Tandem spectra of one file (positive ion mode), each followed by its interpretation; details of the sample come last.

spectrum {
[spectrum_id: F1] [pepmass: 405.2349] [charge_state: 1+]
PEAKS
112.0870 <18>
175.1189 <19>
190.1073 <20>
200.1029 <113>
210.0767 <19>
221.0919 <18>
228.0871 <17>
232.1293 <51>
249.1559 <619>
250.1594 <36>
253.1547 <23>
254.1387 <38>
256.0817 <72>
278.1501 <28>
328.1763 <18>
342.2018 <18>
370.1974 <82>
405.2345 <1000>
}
Likely formula C17H32N4O7 ([M+H]+, ion C17H33N4O7+). Confidence 0.87. tR 2.0 min.
Peak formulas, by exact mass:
200.1029: C8H14N3O3+
232.1293: C9H18N3O4+
249.1559: C9H21N4O4+
254.1387: C13H20NO4+
278.1501: C14H20N3O3+
370.1974: C17H28N3O6+ (loss of H2O + NH3)
405.2345: precursor

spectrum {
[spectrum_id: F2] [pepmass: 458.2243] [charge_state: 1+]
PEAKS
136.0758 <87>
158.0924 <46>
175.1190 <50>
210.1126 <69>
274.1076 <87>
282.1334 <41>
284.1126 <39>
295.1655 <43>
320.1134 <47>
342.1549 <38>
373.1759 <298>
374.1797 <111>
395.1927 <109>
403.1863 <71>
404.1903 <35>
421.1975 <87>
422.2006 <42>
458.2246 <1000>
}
Ion formula probably C19H32N5O8+. A better scan would help confirm this. Confidence 0.64. tR 2.0 min.
Peak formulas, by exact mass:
136.0758: C8H10NO+
158.0924: C6H12N3O2+
175.1190: C6H15N4O2+
210.1126: C11H16NO3+
282.1334: C14H20NO5+
284.1126: C13H18NO6+
295.1655: C15H23N2O4+
320.1134: C16H18NO6+
342.1549: C16H24NO7+
373.1759: C18H23N5O4+•
395.1927: C18H27N4O6+ (loss of CH5NO2)
403.1863: C19H25N5O5+•
421.1975: C19H27N5O6+•
458.2246: precursor

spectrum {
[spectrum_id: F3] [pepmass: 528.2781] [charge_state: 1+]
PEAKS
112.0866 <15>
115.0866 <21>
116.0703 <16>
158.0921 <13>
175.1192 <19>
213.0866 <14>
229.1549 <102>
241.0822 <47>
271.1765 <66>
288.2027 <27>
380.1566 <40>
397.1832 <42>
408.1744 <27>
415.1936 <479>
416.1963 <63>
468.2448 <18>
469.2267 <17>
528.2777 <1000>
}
Likely formula C22H37N7O8 ([M+H]+, ion C22H38N7O8+). Confidence 0.77. tR 1.8 min.
Peak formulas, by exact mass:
115.0866: C5H11N2O+
229.1549: C11H21N2O3+
241.0822: C10H13N2O5+
271.1765: C12H23N4O3+
288.2027: C12H26N5O3+
380.1566: C16H22N5O6+
397.1832: C16H25N6O6+
415.1936: C16H27N6O7+
528.2777: precursor

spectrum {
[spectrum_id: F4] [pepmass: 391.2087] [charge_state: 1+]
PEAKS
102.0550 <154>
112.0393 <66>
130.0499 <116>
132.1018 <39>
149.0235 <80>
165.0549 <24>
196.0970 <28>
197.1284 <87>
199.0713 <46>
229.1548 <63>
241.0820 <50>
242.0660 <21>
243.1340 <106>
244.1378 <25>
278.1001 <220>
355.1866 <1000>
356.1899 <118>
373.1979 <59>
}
Likely formula C17H30N2O8 ([M+H]+, ion C17H31N2O8+). A better scan would help confirm this. Confidence 0.86. tR 1.9 min.
Peak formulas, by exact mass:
102.0550: C4H8NO2+
112.0393: C5H6NO2+
130.0499: C5H8NO3+
149.0235: C8H5O3+
197.1284: C10H17N2O2+
199.0713: C8H11N2O4+
229.1548: C11H21N2O3+
243.1340: C11H19N2O4+
355.1866: C17H27N2O6+ (loss of 2 H2O)
373.1979: C17H29N2O7+ (loss of H2O)

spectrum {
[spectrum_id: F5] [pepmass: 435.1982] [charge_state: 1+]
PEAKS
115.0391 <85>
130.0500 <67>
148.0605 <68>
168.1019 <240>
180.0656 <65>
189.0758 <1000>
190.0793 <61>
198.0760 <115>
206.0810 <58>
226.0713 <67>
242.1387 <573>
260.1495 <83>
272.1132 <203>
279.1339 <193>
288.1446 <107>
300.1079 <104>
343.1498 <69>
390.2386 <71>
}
Likely formula C18H30N2O10 ([M+H]+, ion C18H31N2O10+). Confidence 0.83. tR 2.0 min.
Peak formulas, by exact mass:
115.0391: C5H7O3+
130.0500: C5H8NO3+
148.0605: C5H10NO4+
168.1019: C9H14NO2+
180.0656: C9H10NO3+
189.0758: C8H13O5+
198.0760: C9H12NO4+
206.0810: C11H12NO3+
226.0713: C10H12NO5+
242.1387: C12H20NO4+
260.1495: C12H22NO5+
272.1132: C12H18NO6+
288.1446: C13H22NO6+
300.1079: C13H18NO7+
343.1498: C15H23N2O7+ (loss of C3H8O3)

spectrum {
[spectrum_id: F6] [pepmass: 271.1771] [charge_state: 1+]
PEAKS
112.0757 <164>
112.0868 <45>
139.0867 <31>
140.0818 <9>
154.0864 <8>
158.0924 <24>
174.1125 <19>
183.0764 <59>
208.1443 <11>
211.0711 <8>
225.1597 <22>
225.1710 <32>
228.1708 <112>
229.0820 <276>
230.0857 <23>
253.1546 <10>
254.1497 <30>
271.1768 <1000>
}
Losses from the precursor: NH3 to 254.1497, HNCO to 228.1708, CH2O2 to 225.1710. Low-mass fragments fit 174.1125 C8H16NO3+, 158.0924 C6H12N3O2+, 139.0867 C7H11N2O+, 112.0868 C5H10N3+, 112.0757 C6H10NO+. tR 1.6 min.

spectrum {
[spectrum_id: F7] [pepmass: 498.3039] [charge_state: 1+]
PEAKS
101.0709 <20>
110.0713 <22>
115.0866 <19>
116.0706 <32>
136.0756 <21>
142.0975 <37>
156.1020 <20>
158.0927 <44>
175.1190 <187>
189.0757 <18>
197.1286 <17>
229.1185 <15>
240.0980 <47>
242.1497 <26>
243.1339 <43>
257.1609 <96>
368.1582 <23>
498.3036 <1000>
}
Low-mass fragments fit 158.0927 C6H12N3O2+, 156.1020 C8H14NO2+, 142.0975 C6H12N3O+, 136.0756 C8H10NO+, 116.0706 C5H10NO2+, 115.0866 C5H11N2O+, 110.0713 C5H8N3+, 101.0709 C4H9N2O+. tR 1.9 min.

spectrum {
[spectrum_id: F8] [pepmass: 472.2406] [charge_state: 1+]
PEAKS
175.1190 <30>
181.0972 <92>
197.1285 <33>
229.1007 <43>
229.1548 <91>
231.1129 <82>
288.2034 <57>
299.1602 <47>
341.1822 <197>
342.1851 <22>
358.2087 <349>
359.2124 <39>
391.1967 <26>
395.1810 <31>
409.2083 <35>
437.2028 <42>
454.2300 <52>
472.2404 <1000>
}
Ion formula probably C20H34N5O8+. A better scan would help confirm this. Confidence 0.71. tR 1.9 min.
Peak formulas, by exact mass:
175.1190: C6H15N4O2+
181.0972: C9H13N2O2+
197.1285: C10H17N2O2+
229.1548: C11H21N2O3+
231.1129: C13H15N2O2+
288.2034: C12H26N5O3+
299.1602: C14H23N2O5+
341.1822: C15H25N4O5+
358.2087: C15H28N5O5+
391.1967: C19H27N4O5+ (loss of CH7NO3)
395.1810: C19H27N2O7+ (loss of CH7N3O)
409.2083: C19H29N4O6+ (loss of CH5NO2)
437.2028: C20H29N4O7+ (loss of H2O + NH3)
454.2300: C20H32N5O7+ (loss of H2O)
472.2404: precursor

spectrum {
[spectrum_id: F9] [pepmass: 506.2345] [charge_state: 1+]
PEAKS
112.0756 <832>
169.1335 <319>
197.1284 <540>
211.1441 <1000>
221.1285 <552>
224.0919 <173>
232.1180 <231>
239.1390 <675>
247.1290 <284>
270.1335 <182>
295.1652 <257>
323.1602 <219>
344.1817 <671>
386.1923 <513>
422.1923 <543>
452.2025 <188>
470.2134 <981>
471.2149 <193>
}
Likely formula C21H35N3O11 ([M+H]+, ion C21H36N3O11+). Confidence 0.90. tR 1.7 min.
Peak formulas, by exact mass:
112.0756: C6H10NO+
169.1335: C9H17N2O+
197.1284: C10H17N2O2+
211.1441: C11H19N2O2+
221.1285: C12H17N2O2+
224.0919: C11H14NO4+
232.1180: C10H18NO5+
239.1390: C12H19N2O3+
247.1290: C10H19N2O5+
270.1335: C13H20NO5+
295.1652: C15H23N2O4+
323.1602: C16H23N2O5+
344.1817: C15H26N3O6+
386.1923: C17H28N3O7+
422.1923: C20H28N3O7+ (loss of CH8O4)
452.2025: C21H30N3O8+ (loss of 3 H2O)
470.2134: C21H32N3O9+ (loss of 2 H2O)

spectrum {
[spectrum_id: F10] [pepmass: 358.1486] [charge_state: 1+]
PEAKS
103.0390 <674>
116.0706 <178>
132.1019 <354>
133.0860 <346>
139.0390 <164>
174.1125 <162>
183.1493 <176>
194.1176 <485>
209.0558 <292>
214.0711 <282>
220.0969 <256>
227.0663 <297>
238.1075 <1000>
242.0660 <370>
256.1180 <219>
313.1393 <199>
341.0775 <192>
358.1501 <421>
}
Ion formula probably C16H24NO8+. Confidence 0.64. tR 2.0 min.
Peak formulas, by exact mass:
103.0390: C4H7O3+
116.0706: C5H10NO2+
132.1019: C6H14NO2+
133.0860: C6H13O3+
139.0390: C7H7O3+
174.1125: C8H16NO3+
194.1176: C11H16NO2+
214.0711: C9H12NO5+
220.0969: C12H14NO3+
238.1075: C12H16NO4+
242.0660: C10H12NO6+
256.1180: C12H18NO5+
358.1501: precursor

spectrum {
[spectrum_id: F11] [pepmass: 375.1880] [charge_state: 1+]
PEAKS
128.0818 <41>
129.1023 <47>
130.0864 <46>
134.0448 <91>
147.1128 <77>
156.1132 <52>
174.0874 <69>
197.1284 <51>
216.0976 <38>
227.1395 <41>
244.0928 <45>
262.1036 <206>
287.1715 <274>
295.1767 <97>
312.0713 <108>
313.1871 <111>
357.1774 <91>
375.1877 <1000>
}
Ion formula probably C15H27N4O7+. Confidence 0.64. tR 1.6 min.
Peak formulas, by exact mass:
128.0818: C5H10N3O+
129.1023: C6H13N2O+
130.0864: C6H12NO2+
134.0448: C4H8NO4+
147.1128: C6H15N2O2+
156.1132: C7H14N3O+
174.0874: C6H12N3O3+
197.1284: C10H17N2O2+
216.0976: C8H14N3O4+
227.1395: C11H19N2O3+
244.0928: C9H14N3O5+
262.1036: C9H16N3O6+
287.1715: C12H23N4O4+ (loss of C3H4O3)
295.1767: C14H23N4O3+ (loss of CH4O4)
313.1871: C14H25N4O4+ (loss of CH2O3)
357.1774: C15H25N4O6+ (loss of H2O)
375.1877: precursor

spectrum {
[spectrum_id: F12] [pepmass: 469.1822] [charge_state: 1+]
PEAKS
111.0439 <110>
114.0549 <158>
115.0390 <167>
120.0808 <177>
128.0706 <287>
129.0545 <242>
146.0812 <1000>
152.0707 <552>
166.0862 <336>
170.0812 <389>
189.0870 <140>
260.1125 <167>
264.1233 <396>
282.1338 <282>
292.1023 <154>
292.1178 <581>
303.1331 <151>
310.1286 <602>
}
Tentative formulas, best first: C21H29N2O10+ (100% of fragment height). If right, neutral C21H28N2O10, [M+H]+. Under C21H29N2O10+: assigned ions: 310.1286 C15H20NO6+, 303.1331 C16H19N2O4+, 292.1178 C15H18NO5+, 292.1023 C11H18NO8+, 282.1338 C14H20NO5+, 264.1233 C14H18NO4+, 260.1125 C11H18NO6+, 189.0870 C7H13N2O4+, 170.0812 C8H12NO3+, 166.0862 C9H12NO2+, 152.0707 C8H10NO2+, 146.0812 C6H12NO3+, 129.0545 C6H9O3+, 128.0706 C6H10NO2+, 120.0808 C8H10N+, 115.0390 C5H7O3+, 114.0549 C5H8NO2+, 111.0439 C6H7O2+. tR 1.7 min.

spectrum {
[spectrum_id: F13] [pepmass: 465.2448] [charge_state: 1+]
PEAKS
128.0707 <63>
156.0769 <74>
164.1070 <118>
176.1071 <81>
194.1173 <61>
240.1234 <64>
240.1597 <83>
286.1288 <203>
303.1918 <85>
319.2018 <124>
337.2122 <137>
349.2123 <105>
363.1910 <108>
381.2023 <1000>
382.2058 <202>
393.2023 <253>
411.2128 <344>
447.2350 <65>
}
Ion formula probably C20H37N2O10+. Confidence 0.65. tR 2.1 min.
Peak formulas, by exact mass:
128.0707: C6H10NO2+
164.1070: C10H14NO+
176.1071: C11H14NO+
194.1173: C11H16NO2+
240.1234: C12H18NO4+
240.1597: C13H22NO3+
286.1288: C13H20NO6+
303.1918: C14H27N2O5+
319.2018: C18H27N2O3+
337.2122: C18H29N2O4+
349.2123: C19H29N2O4+
363.1910: C19H27N2O5+
381.2023: C19H29N2O6+ (loss of CH8O4)
393.2023: C20H29N2O6+ (loss of H8O4)
411.2128: C20H31N2O7+ (loss of 3 H2O)
447.2350: C20H35N2O9+ (loss of H2O)

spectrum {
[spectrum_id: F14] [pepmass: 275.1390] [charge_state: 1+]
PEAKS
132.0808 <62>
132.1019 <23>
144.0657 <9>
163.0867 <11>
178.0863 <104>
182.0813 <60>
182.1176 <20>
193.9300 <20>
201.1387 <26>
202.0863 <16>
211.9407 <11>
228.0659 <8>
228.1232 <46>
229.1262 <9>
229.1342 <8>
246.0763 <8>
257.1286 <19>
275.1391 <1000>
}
Ion formula probably C15H19N2O3+. A better scan would help confirm this. Confidence 0.81. tR 2.1 min.
Peak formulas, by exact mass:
132.0808: C9H10N+
132.1019: C6H14NO2+
144.0657: C6H10NO3+
163.0867: C9H11N2O+
178.0863: C10H12NO2+ (loss of C5H7NO)
182.0813: C9H12NO3+ (loss of C6H7N)
182.1176: C10H16NO2+ (loss of C5H3NO)
201.1387: C13H17N2+ (loss of C2H2O3)
202.0863: C12H12NO2+ (loss of C3H7NO)
229.1342: C14H17N2O+ (loss of CH2O2)
257.1286: C15H17N2O2+ (loss of H2O)
275.1391: precursor

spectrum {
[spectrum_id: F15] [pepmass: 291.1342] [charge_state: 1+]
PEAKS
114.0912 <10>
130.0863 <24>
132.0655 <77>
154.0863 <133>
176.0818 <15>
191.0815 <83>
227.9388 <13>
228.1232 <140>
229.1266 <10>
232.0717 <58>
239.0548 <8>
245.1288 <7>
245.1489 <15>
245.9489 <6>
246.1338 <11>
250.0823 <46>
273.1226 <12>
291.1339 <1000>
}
Ion formula probably C15H19N2O4+. Confidence 0.77. tR 1.7 min.
Peak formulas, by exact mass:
114.0912: C6H12NO+
130.0863: C6H12NO2+
132.0655: C5H10NO3+
154.0863: C8H12NO2+
191.0815: C10H11N2O2+
245.1288: C14H17N2O2+ (loss of CH2O2)
273.1226: C15H17N2O3+ (loss of H2O)
291.1339: precursor

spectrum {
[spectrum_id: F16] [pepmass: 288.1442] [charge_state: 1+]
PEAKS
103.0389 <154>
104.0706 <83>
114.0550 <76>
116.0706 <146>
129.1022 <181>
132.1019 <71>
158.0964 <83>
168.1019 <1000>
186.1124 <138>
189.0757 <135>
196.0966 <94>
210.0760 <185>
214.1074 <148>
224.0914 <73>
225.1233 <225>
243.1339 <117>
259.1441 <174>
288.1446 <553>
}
Likely formula C13H21NO6 ([M+H]+, ion C13H22NO6+). Confidence 0.82. tR 1.9 min.
Peak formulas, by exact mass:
103.0389: C4H7O3+
104.0706: C4H10NO2+
114.0550: C5H8NO2+
116.0706: C5H10NO2+
132.1019: C6H14NO2+
158.0964: C11H12N+
168.1019: C9H14NO2+
186.1124: C9H16NO3+
189.0757: C8H13O5+ (loss of C5H9NO)
196.0966: C10H14NO3+ (loss of C3H8O3)
210.0760: C10H12NO4+ (loss of C3H10O2)
214.1074: C10H16NO4+ (loss of C3H6O2)
224.0914: C11H14NO4+ (loss of C2H8O2)
288.1446: precursor

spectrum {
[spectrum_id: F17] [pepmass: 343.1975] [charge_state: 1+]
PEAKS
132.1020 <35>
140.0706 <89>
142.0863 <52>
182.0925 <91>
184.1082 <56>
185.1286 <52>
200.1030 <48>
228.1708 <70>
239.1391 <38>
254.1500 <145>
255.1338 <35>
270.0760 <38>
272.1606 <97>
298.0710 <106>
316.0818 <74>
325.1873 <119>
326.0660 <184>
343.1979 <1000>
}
Ion formula probably C15H27N4O5+. A better scan would help confirm this. Confidence 0.84. tR 2.1 min.
Peak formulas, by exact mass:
132.1020: C6H14NO2+
140.0706: C7H10NO2+
142.0863: C7H12NO2+
182.0925: C8H12N3O2+
184.1082: C8H14N3O2+
185.1286: C9H17N2O2+
200.1030: C8H14N3O3+
228.1708: C11H22N3O2+
239.1391: C12H19N2O3+
254.1500: C12H20N3O3+ (loss of C3H7NO2)
255.1338: C12H19N2O4+ (loss of C3H8N2O)
272.1606: C12H22N3O4+ (loss of C3H5NO)
325.1873: C15H25N4O4+ (loss of H2O)
343.1979: precursor

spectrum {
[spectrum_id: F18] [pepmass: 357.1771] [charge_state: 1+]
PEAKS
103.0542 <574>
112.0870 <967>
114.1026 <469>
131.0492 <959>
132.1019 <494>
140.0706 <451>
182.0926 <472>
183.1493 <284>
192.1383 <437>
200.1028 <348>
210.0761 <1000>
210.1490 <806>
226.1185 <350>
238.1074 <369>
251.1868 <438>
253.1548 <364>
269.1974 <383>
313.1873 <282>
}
Likely formula C15H24N4O6 ([M+H]+, ion C15H25N4O6+). A better scan would help confirm this. Confidence 0.82. tR 2.1 min.
Peak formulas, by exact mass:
103.0542: C8H7+
112.0870: C5H10N3+
114.1026: C5H12N3+
131.0492: C9H7O+
132.1019: C6H14NO2+
140.0706: C7H10NO2+
182.0926: C8H12N3O2+
183.1493: C10H19N2O+
192.1383: C12H18NO+
200.1028: C8H14N3O3+
210.0761: C10H12NO4+
210.1490: C12H20NO2+
226.1185: C10H16N3O3+
238.1074: C12H16NO4+
251.1868: C13H23N4O+
253.1548: C13H21N2O3+
269.1974: C13H25N4O2+ (loss of C2O4)
313.1873: C14H25N4O4+ (loss of CO2)

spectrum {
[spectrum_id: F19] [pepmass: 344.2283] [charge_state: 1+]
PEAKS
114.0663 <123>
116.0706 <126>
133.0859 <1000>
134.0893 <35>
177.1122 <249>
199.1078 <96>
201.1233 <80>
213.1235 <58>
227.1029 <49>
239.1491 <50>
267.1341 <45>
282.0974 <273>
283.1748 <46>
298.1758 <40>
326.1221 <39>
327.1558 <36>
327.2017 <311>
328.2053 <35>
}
[M+NH4]+ of C14H30O8, probably heptaethylene glycol, OCCOCCOCCOCCOCCOCCOCCO. Confidence 0.77. tR 2.0 min.
Peak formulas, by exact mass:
133.0859: C6H13O3+ (piece *CCOCCOCCO)
177.1122: C8H17O4+ (piece *CCOCCOCCOCCO)
239.1491: C10H23O6+ (piece *OCCOCCOCCOCCOCCO)
283.1748: C12H27O7+ (piece *OCCOCCOCCOCCOCCOCCO)
327.2017: C14H31O8+ (loss of NH3)
Possible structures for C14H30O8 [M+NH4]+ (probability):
heptaethylene glycol, OCCOCCOCCOCCOCCOCCOCCO 77%
none of these 23%

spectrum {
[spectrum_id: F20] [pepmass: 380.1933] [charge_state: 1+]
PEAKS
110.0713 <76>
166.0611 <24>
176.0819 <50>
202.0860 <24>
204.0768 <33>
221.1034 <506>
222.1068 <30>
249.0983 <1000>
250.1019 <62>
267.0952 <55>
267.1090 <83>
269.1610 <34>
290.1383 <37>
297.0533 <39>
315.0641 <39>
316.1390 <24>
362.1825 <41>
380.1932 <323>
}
Likely formula C17H25N5O5 ([M+H]+, ion C17H26N5O5+). Confidence 0.87. tR 1.7 min.
Peak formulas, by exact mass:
110.0713: C5H8N3+
176.0819: C9H10N3O+
221.1034: C10H13N4O2+
249.0983: C11H13N4O3+
267.1090: C11H15N4O4+
362.1825: C17H24N5O4+ (loss of H2O)
380.1932: precursor

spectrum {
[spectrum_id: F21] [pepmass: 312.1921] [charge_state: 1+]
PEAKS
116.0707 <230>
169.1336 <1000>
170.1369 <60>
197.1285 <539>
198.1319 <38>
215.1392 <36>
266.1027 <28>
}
[M+H]+ of C15H25N3O4; a weak lead is Pro-Val-Pro, CC(C)C(NC(=O)C1CCCN1)C(=O)N1CCCC1C(=O)O or something close to it. Confidence 0.52. tR 1.8 min.
Peak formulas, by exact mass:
116.0707: C5H10NO2+
169.1336: C9H17N2O+
197.1285: C10H17N2O2+
Possible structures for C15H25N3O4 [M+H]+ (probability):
Pro-Val-Pro, CC(C)C(NC(=O)C1CCCN1)C(=O)N1CCCC1C(=O)O 30%
Val-pro-pro, CC(C)C(N)C(=O)N1CCCC1C(=O)N1CCCC1C(=O)O 11%
none of these 59%

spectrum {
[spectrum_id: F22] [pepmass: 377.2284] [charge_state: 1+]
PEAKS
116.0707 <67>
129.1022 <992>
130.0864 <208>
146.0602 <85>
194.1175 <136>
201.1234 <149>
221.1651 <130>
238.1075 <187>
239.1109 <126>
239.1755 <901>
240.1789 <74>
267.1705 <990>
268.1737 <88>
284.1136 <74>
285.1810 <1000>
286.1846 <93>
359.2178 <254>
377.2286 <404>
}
Likely formula C17H32N2O7 ([M+H]+, ion C17H33N2O7+). Confidence 0.86. tR 2.1 min.
Peak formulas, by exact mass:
116.0707: C5H10NO2+
129.1022: C6H13N2O+
130.0864: C6H12NO2+
146.0602: C9H8NO+
194.1175: C11H16NO2+
201.1234: C9H17N2O3+
239.1755: C13H23N2O2+
267.1705: C14H23N2O3+
285.1810: C14H25N2O4+ (loss of C3H8O3)
359.2178: C17H31N2O6+ (loss of H2O)
377.2286: precursor

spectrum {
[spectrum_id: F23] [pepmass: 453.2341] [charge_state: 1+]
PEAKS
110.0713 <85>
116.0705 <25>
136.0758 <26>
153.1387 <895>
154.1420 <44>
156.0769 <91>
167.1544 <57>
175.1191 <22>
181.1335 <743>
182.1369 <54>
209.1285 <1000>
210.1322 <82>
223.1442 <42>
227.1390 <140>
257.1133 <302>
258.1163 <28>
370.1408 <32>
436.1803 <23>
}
Likely formula C21H32N4O7 ([M+H]+, ion C21H33N4O7+). Confidence 0.85. tR 1.8 min.
Peak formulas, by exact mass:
110.0713: C5H8N3+
153.1387: C9H17N2+
156.0769: C6H10N3O2+
167.1544: C10H19N2+
181.1335: C10H17N2O+
209.1285: C11H17N2O2+
223.1442: C12H19N2O2+
227.1390: C11H19N2O3+
257.1133: C11H17N2O5+

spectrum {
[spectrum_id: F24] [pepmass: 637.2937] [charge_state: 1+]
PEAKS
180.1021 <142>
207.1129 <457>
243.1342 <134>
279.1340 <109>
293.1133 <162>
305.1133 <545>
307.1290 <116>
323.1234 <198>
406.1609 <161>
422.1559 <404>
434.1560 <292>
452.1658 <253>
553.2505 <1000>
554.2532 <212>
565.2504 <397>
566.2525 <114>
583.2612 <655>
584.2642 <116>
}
Losses from the precursor: 3 H2O to 583.2612. tR 1.8 min.

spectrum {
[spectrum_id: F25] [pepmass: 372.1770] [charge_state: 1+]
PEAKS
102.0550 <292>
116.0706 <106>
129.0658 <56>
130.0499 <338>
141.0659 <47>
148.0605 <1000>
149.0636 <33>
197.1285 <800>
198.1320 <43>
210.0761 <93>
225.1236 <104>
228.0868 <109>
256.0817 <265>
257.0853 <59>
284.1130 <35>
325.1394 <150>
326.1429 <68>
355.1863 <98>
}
Likely formula C16H25N3O7 ([M+H]+, ion C16H26N3O7+). Confidence 0.86. tR 1.8 min.
Peak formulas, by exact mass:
102.0550: C4H8NO2+
116.0706: C5H10NO2+
129.0658: C5H9N2O2+
130.0499: C5H8NO3+
141.0659: C6H9N2O2+
148.0605: C5H10NO4+
197.1285: C10H17N2O2+
210.0761: C10H12NO4+
225.1236: C11H17N2O3+
228.0868: C10H14NO5+
256.0817: C11H14NO6+
325.1394: C15H21N2O6+ (loss of CH5NO)
Possible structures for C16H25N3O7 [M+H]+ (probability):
CC(C)CC(NC(=O)C1CCC(=O)N1)C(=O)NC(CCC(=O)O)C(=O)O (in silico) 11%
CCC(C)C(NC(=O)C1CCC(=O)N1)C(=O)NC(CCC(=O)O)C(=O)O (in silico) 3%
none of these 86%

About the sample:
Sample origin: Streptomyces atratus
Instrument: Q Exactive
Medium: R2A
Method: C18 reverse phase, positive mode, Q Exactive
Extract: methanol-water (1:1)
Material: culture supernatant
Strain: Streptomyces atratus
Project: Populus trees 153 microbial isolates
